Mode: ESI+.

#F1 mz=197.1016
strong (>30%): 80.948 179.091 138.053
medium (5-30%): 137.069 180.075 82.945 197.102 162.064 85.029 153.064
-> Ion C6H14N4NaO2+, likely [M+Na]+ of C6H14N4O2; structure open. Class: Carboxylic acids and derivatives. (p = 0.98). RT 0.3 min.
Peaks:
  197.102 = C6H14N4NaO2+ precursor
  180.075 = C6H11N3NaO2+ loss of NH3
  179.091 = C6H12N4NaO+ loss of H2O
  153.064 = C5H10N2NaO2+ loss of CH4N2
  138.053 = C5H9NNaO2+ loss of CH5N3
  137.069 = C5H10N2NaO+ loss of CH4N2O
  85.029 = C4H5O2+
Ranked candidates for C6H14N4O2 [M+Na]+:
  28% Arginine, NC(N)=NCCCC(N)C(=O)O
  72% something else

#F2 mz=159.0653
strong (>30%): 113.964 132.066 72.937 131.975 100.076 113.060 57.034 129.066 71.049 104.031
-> Tentative composition C7H11O4+. Much of the strong signal is not assigned to this ion. RT 0.6 min.

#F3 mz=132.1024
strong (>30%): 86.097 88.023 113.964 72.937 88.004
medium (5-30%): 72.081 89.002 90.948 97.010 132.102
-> Tentative composition C6H14NO2+. Much of the strong signal is not assigned to this ion. RT 0.2 min.

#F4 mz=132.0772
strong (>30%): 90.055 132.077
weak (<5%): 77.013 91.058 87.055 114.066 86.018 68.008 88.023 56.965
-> Likely Creatine, CN(CC(=O)O)C(=N)N (C4H9N3O2, [M+H]+). Class: Carboxylic acids and derivatives. (p = 0.86). RT 0.3 min.
Peaks:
  132.077 = C4H10N3O2+ precursor
  90.055 = C3H8NO2+ loss of CH2N2
Ranked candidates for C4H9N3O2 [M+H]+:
  86% Creatine, CN(CC(=O)O)C(=N)N
  14% something else

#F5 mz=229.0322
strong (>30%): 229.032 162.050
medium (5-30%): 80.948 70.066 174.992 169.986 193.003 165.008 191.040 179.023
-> No confident match or formula. RT 0.3 min.

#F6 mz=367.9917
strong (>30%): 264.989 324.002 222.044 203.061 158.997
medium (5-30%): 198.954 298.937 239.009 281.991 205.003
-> Reads as iron adduct ion (FeC9H14NO11+). A better scan would help confirm this. (p = 0.78). RT 0.6 min.

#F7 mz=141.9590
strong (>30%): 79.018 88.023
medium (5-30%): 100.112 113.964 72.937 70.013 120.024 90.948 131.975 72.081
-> Neutral losses: CO to 113.964. RT 0.2 min.

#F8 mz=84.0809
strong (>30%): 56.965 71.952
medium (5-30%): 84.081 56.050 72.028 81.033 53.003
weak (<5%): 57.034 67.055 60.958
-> Ion formula C5H10N+; adduct and structure open. Much of the strong signal is not assigned to this ion. RT 0.6 min.

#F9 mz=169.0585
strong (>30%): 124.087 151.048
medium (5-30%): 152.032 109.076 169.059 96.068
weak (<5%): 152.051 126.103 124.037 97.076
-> Ion formula C5H10N2NaO3+; adduct and structure open. Much of the strong signal is not assigned to this ion. RT 0.3 min.

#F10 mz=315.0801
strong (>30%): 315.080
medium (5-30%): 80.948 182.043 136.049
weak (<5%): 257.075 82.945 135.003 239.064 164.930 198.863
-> Ion formula C10H16N2NaO8+; adduct and structure open. Class: Carboxylic acids and derivatives. (p = 0.99). RT 0.3 min.
Peaks:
  315.080 = C10H16N2NaO8+ precursor
  257.075 = C8H14N2NaO6+ loss of C2H2O2
  239.064 = C8H12N2NaO5+ loss of C2H4O3
  182.043 = C6H9NNaO4+
  135.003 = C2H3N2O5+

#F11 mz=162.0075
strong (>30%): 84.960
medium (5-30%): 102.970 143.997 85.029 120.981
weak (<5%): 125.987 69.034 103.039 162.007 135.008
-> Reads as calcium adduct ion (CaC3H8NO4+). (p = 0.75). RT 0.6 min.

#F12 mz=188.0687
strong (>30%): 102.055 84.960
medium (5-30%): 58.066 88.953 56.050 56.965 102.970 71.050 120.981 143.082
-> Tentatively Phenylalanine, NC(Cc1ccccc1)C(=O)O (C9H11NO2, [M+Na]+). Another ion of the same compound would help confirm this. (p = 0.62). RT 0.6 min.
Peaks:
  102.055 = C4H8NO2+ loss of C5H3Na
  71.050 = C4H7O+
  58.066 = C3H8N+
  56.050 = C3H6N+

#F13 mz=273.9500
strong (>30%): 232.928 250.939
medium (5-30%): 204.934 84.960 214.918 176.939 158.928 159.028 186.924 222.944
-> Likely inorganic or metal-containing ion. (p = 0.80). RT 0.6 min.

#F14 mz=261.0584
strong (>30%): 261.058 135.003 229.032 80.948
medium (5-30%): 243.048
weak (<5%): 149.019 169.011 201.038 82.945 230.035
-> Ion C8H14NaO8+, likely [M+Na]+ of C8H14O8; structure open. RT 0.3 min.

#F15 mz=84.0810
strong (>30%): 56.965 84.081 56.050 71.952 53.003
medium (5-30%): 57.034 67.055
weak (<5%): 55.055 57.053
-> Ion formula C5H10N+; adduct and structure open. RT 0.2 min.

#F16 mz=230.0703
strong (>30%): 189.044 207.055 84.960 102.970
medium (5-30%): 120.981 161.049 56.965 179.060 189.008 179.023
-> Reads as calcium adduct ion (CaC8H16NO4+). (p = 0.73). RT 0.5 min.

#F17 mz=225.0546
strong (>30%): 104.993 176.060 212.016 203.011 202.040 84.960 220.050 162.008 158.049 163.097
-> No annotation. RT 0.6 min.

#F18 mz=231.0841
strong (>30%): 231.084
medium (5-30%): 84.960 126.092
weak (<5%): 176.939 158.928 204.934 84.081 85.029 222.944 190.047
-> By mass alone: 126.092 C7H12NO+, 84.081 C5H10N+. Commonly read as 84.081 (lysine or pipecolate immonium), though other structures fit. RT 0.5 min.

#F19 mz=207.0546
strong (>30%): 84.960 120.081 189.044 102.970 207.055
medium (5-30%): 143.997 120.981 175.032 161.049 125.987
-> Reads as calcium adduct ion (CaC6H15O5+). (p = 0.75). RT 0.5 min.

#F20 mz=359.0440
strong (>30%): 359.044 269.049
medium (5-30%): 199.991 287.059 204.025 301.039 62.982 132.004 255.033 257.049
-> Ranked ion formulas (unconfirmed): C15H11N4O5S+ (score 0.15, explains 84%). RT 0.3 min.

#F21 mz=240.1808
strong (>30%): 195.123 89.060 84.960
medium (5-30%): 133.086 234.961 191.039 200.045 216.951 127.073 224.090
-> Ion C10H26NO5+, likely [M+NH4]+ of C10H22O5; structure open. Much of the strong signal is not assigned to this ion. RT 0.5 min.

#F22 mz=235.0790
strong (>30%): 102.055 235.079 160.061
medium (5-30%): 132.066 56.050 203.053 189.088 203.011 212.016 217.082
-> Ion formula C7H16NaO7+; adduct and structure open. A better scan would help confirm this. Much of the strong signal is not assigned to this ion. RT 0.4 min.

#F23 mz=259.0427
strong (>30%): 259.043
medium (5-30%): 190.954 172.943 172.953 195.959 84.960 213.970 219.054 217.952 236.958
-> Likely inorganic or metal-containing ion. (p = 0.80). RT 0.6 min.

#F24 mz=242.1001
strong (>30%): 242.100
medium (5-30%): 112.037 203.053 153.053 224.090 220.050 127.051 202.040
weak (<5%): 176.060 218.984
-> Likely pantothenic acid, CC(C)(CO)C(O)C(=O)NCCC(=O)O (C9H17NO5, [M+Na]+). RT 0.5 min.

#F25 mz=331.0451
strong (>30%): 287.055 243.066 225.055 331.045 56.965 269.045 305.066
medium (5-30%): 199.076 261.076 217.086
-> Neutral losses: CO2 to 287.055. RT 0.6 min.

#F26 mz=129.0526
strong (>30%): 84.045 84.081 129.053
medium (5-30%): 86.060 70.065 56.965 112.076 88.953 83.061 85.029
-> By mass alone: 85.029 C4H5O2+, 84.045 C4H6NO+, 83.061 C4H7N2+. Commonly read as 84.045 (glutamate or glutamine fragment), though other structures fit. RT 0.3 min.

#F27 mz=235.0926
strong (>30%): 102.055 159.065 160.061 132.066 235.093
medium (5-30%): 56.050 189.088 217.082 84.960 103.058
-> Tentatively Ethylenediaminetriacetic acid, O=C(O)CNCCN(CC(=O)O)CC(=O)O (C8H14N2O6, [M+H]+). Class: Carboxylic acids and derivatives. (p = 0.69). RT 0.6 min.
Peaks:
  235.093 = C8H15N2O6+ precursor
  217.082 = C8H13N2O5+ loss of H2O
  189.088 = C7H13N2O4+ loss of CH2O2
  160.061 = C6H10NO4+ loss of C2H5NO2
  159.065 = C7H11O4+ loss of CH4N2O2
  132.066 = C5H10NO3+
  102.055 = C4H8NO2+
  56.050 = C3H6N+
Ranked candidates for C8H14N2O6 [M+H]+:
  69% Ethylenediaminetriacetic acid, O=C(O)CNCCN(CC(=O)O)CC(=O)O
  31% something else

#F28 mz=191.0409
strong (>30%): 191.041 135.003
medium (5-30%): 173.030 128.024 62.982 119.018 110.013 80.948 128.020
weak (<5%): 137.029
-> Neutral losses: H2O to 173.030. RT 0.3 min.

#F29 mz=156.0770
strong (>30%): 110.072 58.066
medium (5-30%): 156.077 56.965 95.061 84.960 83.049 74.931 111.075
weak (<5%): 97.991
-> Likely histidine, NC(Cc1c[nH]cn1)C(=O)O (C6H9N3O2, [M+H]+). Class: Carboxylic acids and derivatives. (p = 0.86). RT 0.5 min.
Peaks:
  156.077 = C6H10N3O2+ precursor
  110.072 = C5H8N3+ histidine immonium
  95.061 = C5H7N2+ loss of CH3NO2
  83.049 = C5H7O+ loss of CH3N3O
  58.066 = C3H8N+ loss of C3H2N2O2
Ranked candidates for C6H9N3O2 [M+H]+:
  86% histidine, NC(Cc1c[nH]cn1)C(=O)O
  14% something else

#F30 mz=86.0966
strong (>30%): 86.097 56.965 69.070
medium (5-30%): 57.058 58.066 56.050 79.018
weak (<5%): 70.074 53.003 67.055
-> Ion formula C5H12N+; adduct and structure open. (p = 1.00). RT 0.4 min.
Peaks:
  86.097 = C5H12N+ precursor
  69.070 = C5H9+ loss of NH3
  58.066 = C3H8N+ loss of C2H4
  56.050 = C3H6N+ loss of C2H6
Ranked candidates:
  5% 1-amino-2-methylbutan-2-ol, CCC(C)(O)CN as [M+H-H2O]+
  5% 2-methylbutan-1-imine, CCC(C)C=N as [M+H]+
  90% something else

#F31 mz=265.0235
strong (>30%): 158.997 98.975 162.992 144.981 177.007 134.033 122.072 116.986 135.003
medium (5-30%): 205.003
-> Reads as calcium adduct ion (CaC7H13O8+). (p = 0.92). RT 0.3 min.

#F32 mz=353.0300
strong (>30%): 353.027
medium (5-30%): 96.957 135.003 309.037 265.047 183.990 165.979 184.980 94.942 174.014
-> Likely metal adduct ion. (p = 0.56). RT 0.4 min.

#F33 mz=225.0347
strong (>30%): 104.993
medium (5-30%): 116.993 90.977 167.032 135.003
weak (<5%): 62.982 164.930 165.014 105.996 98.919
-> Ranked ion formulas (unconfirmed): C7H14O4PS+ (score 0.34, explains 65%). RT 0.3 min.

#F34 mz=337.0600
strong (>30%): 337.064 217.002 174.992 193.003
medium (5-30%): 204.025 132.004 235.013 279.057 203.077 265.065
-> Ranked ion formulas (unconfirmed): C13H13N4O5S+ (score 0.28, explains 82%). RT 0.4 min.

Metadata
Organism: Mus musculus
Instrument: Q Exactive
Material: blood plasma
Time: 10 weeks
Project: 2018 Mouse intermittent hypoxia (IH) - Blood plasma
